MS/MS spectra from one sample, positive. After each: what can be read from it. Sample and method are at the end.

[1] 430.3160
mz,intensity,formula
148.0606,100,C5H10NO4+
130.0501,92,C5H8NO3+
90.9766,25,
102.0550,24,C4H8NO2+
84.0447,21,C4H6NO+
148.0041,11,
121.1017,11,C9H13+
109.1013,10,C8H13+
81.0699,9,C6H9+
95.0857,8,C7H11+
79.0544,8,C6H7+
107.0853,8,C8H11+
67.0545,8,C5H7+
305.2467,7,C20H33O2+
226.9518,6,
158.9648,6,
413.3046,6,
126.0217,6,
83.0856,5,C6H11+
123.1160,5,C9H15+
347.8366,5,
69.0704,5,C5H9+
Identity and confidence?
Tentatively 2-(12-hydroxyoctadecanoylamino)pentanedioic acid, CCCCCCC(O)CCCCCCCCCCC(=O)NC(CCC(=O)O)C(=O)O or a related isomer (C23H43NO6, [M+H]+). Class: Carboxylic acids and derivatives. It comes off at 361 s.
Chance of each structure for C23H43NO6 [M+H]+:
  2-(12-hydroxyoctadecanoylamino)pentanedioic acid, CCCCCCC(O)CCCCCCCCCCC(=O)NC(CCC(=O)O)C(=O)O, p=0.33
  3-hydroxyoctadecanoyl glutamic acid, CCCCCCCCCCCCCCCC(O)CC(=O)NC(CCC(=O)O)C(=O)O (in silico), p=0.06
  none of these, p=0.61

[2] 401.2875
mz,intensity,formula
401.2879,100,precursor
115.0366,33,C3H8NaO3+
383.3318,4,
309.2386,2,
81.0702,2,C6H9+
95.0856,2,C7H11+
83.0856,2,C6H11+
109.1013,2,C8H13+
69.0702,2,C5H9+
97.1013,1,C7H13+
Annotation?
Likely formula C20H42O6 ([M+Na]+, ion C20H42NaO6+). It comes off at 362 s.

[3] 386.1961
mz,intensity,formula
105.0700,100,C8H9+
84.0809,60,
121.0650,25,C8H9O+
93.0700,7,C7H9+
85.0842,7,
129.0549,6,C6H9O3+
81.0699,6,C6H9+
85.0285,6,C4H5O2+
119.0494,5,C8H7O+
What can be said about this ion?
Tentative composition C22H28NO5+. It comes off at 365 s.

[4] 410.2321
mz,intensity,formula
364.2278,100,C24H30NO2+ (CH2O2 lost)
392.2264,42,
95.0855,27,C7H11+
229.1590,24,C16H21O+
170.1179,20,C9H16NO2+
346.2694,18,
357.2809,12,
107.0858,10,C8H11+
109.1015,10,C8H13+
81.0701,9,C6H9+
365.2307,9,
392.2727,9,
105.0705,8,C8H9+
79.0545,8,C6H7+
99.0443,8,C5H7O2+
149.1320,7,C11H17+
91.0545,7,C7H7+
131.0860,7,C10H11+
149.0956,6,C10H13O+
119.0857,6,C9H11+
121.1011,6,C9H13+
67.0547,6,C5H7+
135.0811,6,C9H11O+
84.0461,5,
What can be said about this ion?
Tentative composition C25H32NO4+. It comes off at 365 s.

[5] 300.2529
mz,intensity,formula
282.2789,100,
282.2427,98,C17H32NO2+ (H2O lost)
62.0605,69,C2H8NO+
86.0602,55,C4H8NO+
300.2526,22,precursor
95.0856,18,C7H11+
283.2816,17,
81.0700,16,C6H9+
109.1014,15,C8H13+
57.0705,14,C4H9+
69.0703,8,C5H9+
97.1012,8,C7H13+
71.0859,8,C5H11+
83.0857,8,C6H11+
123.1168,6,C9H15+
89.0599,6,
283.2492,5,
281.2238,4,
Identity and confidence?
Likely formula C17H33NO3 ([M+H]+, ion C17H34NO3+). It comes off at 368 s.
Chance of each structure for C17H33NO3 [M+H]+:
  CCCCCCCCCCCCC(=O)CC(=O)NCCO (in silico), p=0.06
  2-[methyl(tetradecanoyl)amino]acetic acid, CCCCCCCCCCCCCC(=O)N(C)CC(=O)O, p=0.03
  CCCCC(=O)CCCCCCCCCC(=O)NCCO (in silico), p=0.03
  none of these, p=0.88

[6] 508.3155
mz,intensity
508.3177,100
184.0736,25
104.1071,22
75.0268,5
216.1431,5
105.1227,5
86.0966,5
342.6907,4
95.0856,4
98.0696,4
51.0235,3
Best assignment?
Small ions: 104.1071 C5H14NO+, 95.0856 C7H11+, 86.0966 C5H12N+, 51.0235 C4H3+. It comes off at 368 s.

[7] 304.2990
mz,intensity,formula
304.2995,100,precursor
91.0543,47,C7H7+
212.2373,25,C14H30N+ (C7H8 lost)
275.1282,20,
180.1024,17,
245.1184,14,
58.0656,12,C3H8N+
234.1160,11,
264.1258,10,
90.9766,7,
236.1124,4,
287.1284,4,
235.1231,4,
215.1079,4,
266.1234,2,
265.1329,2,
80.0499,2,C5H6N+
252.1260,2,
109.1010,2,C8H13+
What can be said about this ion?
[M]+ of C21H38N; probably Benzododecinium, CCCCCCCCCCCC[N+](C)(C)Cc1ccccc1 or a near isomer. Class: Benzene and substituted derivatives. It comes off at 369 s.
Chance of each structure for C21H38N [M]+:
  Benzododecinium, CCCCCCCCCCCC[N+](C)(C)Cc1ccccc1, p=0.86
  none of these, p=0.14

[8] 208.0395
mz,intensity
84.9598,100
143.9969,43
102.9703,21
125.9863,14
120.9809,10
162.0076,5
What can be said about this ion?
Probably not a sample metabolite as such: calcium adduct ion, CaC7H10N3O2+. It comes off at 369 s.

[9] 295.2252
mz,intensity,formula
219.2112,100,C16H27+ (C2H4O3 lost)
237.2218,78,C16H29O+ (C2H2O2 lost)
57.0704,65,C4H9+
83.0858,65,C6H11+
121.1014,60,C9H13+
135.1170,57,C10H15+
71.0859,53,C5H11+
95.0856,52,C7H11+
69.0702,52,C5H9+
97.1013,47,C7H13+
81.0700,44,C6H9+
107.0858,43,C8H11+
149.1325,39,C11H17+
93.0698,35,C7H9+
111.0807,31,C7H11O+
109.1014,30,C8H13+
277.2157,29,C18H29O2+ (H2O lost)
125.0963,27,C8H13O+
163.1482,25,C12H19+
139.1119,25,C9H15O+
153.1276,24,C10H17O+
85.1013,23,C6H13+
255.2322,23,
181.1590,23,C12H21O+
123.1167,23,C9H15+
67.0547,22,C5H7+
97.0649,21,C6H9O+
90.9768,20,
What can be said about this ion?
Tentative composition C18H31O3+. It comes off at 371 s.

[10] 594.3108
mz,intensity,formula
197.0812,100,C10H13O4+
126.0220,24,C2H8NO3S+
180.1019,11,C10H14NO2+
95.0855,10,C7H11+
198.0849,5,
81.0702,5,C6H9+
301.1554,5,
231.1014,4,C14H15O3+
Annotation?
Tentative composition C31H48NO8S+. It comes off at 371 s.

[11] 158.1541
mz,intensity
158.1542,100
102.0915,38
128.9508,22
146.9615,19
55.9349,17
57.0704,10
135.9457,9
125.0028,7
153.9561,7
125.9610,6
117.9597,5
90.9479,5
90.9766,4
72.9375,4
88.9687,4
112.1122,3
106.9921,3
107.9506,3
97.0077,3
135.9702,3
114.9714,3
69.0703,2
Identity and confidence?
Likely formula C9H19NO ([M+H]+, ion C9H20NO+). It comes off at 371 s.

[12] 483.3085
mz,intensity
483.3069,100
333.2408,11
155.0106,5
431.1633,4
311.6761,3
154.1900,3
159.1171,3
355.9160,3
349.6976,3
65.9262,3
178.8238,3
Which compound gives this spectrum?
Tentative composition C28H44NaO5+. This ion alone may not settle the call. It comes off at 372 s.

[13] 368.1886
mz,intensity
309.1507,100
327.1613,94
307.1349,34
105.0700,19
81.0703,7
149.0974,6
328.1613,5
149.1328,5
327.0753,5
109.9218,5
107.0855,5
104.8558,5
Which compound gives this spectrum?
Formula candidates: C19H30NO4S+, score 0.76. The first would be C19H29NO4S as [M+H]+. If C19H30NO4S+: fragment formulas: 327.1613 C17H27O4S+, 309.1507 C17H25O3S+, 307.1349 C17H23O3S+, 149.1328 C11H17+, 107.0855 C8H11+, 105.0700 C8H9+, 81.0703 C6H9+. It comes off at 372 s.

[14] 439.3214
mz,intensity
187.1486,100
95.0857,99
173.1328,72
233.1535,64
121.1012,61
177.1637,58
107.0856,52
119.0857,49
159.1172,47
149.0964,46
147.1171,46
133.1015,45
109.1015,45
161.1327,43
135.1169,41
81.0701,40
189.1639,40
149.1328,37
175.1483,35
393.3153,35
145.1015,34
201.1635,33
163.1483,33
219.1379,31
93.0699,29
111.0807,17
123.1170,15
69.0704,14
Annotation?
Precursor loses CH2O2 to 393.3153. Small ions: 173.1328 C13H17+, 163.1483 C12H19+, 161.1327 C12H17+, 159.1172 C12H15+, 149.1328 C11H17+, 149.0964 C10H13O+, 147.1171 C11H15+, 145.1015 C11H13+, 135.1169 C10H15+, 133.1015 C10H13+, 123.1170 C9H15+, 121.1012 C9H13+, 119.0857 C9H11+, 111.0807 C7H11O+, 109.1015 C8H13+, 107.0856 C8H11+, 95.0857 C7H11+, 93.0699 C7H9+, 81.0701 C6H9+, 69.0704 C5H9+. It comes off at 373 s.

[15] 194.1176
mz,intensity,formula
194.1178,100,precursor
135.0441,54,C8H7O2+ (C3H9N lost)
58.0656,17,C3H8N+
107.0491,3,C7H7O+ (C4H9NO lost)
What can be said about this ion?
[M]+ of C11H16NO2; best candidate, uncertain: (4-carboxyphenyl)methyl-trimethylazanium, C[N+](C)(C)Cc1ccc(C(=O)O)cc1. It comes off at 374 s.
Chance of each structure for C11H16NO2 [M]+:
  (4-carboxyphenyl)methyl-trimethylazanium, C[N+](C)(C)Cc1ccc(C(=O)O)cc1, p=0.58
  (3-carboxyphenyl)methyl-trimethylazanium, C[N+](C)(C)Cc1cccc(C(=O)O)c1, p=0.06
  none of these, p=0.36

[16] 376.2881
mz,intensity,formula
312.2893,100,C19H38NO2+ (CH4OS lost)
294.2786,25,C19H36NO+ (CH6O2S lost)
60.0449,22,C2H6NO+
152.0742,20,C5H14NO2S+
358.2784,11,C20H40NO2S+ (H2O lost)
313.2935,9,
135.0475,7,C5H11O2S+
376.2880,6,precursor
71.0495,4,C4H7O+
Best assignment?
Likely formula C20H41NO3S ([M+H]+, ion C20H42NO3S+). It comes off at 374 s.

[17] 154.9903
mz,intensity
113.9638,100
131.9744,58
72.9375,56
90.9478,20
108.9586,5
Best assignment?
Likely inorganic or metal-containing ion. It comes off at 376 s.

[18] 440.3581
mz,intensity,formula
89.0598,100,C4H9O2+
133.0860,50,C6H13O3+
85.1014,30,C6H13+
71.0858,29,C5H11+
57.0704,24,C4H9+
95.0855,17,C7H11+
177.1124,17,C8H17O4+
423.3321,16,C22H47O7+ (NH3 lost)
121.1014,15,C9H13+
109.1015,14,C8H13+
130.0497,14,
149.0964,12,C10H13O+
177.1642,11,C13H21+
81.0701,11,C6H9+
133.1014,10,C10H13+
119.0858,10,C9H11+
107.0857,10,C8H11+
70.0654,9,
147.1167,9,C11H15+
93.0701,9,C7H9+
158.0926,8,
145.1016,8,C11H13+
203.1795,8,C15H23+
189.1641,8,C14H21+
149.1330,8,C11H17+
83.0857,8,C6H11+
135.1171,7,C10H15+
173.1330,7,C13H17+
Which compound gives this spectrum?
Tentatively CCCCCCCCCCOCCOCCOCCOCCOCCOCCO or a related isomer (C22H46O7, [M+NH4]+). Class: Organooxygen compounds. It comes off at 377 s.
Chance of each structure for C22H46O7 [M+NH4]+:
  CCCCCCCCCCOCCOCCOCCOCCOCCOCCO, p=0.56
  CC(C)CCCCCCCOCCOCCOCCOCCOCCOCCO, p=0.06
  none of these, p=0.38

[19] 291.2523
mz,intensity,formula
89.0598,100,
85.1013,29,C6H13+
57.0704,28,C4H9+
71.0859,27,C5H11+
133.0860,19,
151.0966,18,C6H15O4+
227.0965,10,
Identity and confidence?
[M+H]+ of C16H34O4; probably 2-[2-(2-decoxyethoxy)ethoxy]ethanol, CCCCCCCCCCOCCOCCOCCO or a near isomer. Class: Organooxygen compounds. It comes off at 378 s.
Chance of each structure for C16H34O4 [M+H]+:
  2-[2-(2-decoxyethoxy)ethoxy]ethanol, CCCCCCCCCCOCCOCCOCCO, p=0.72
  none of these, p=0.28
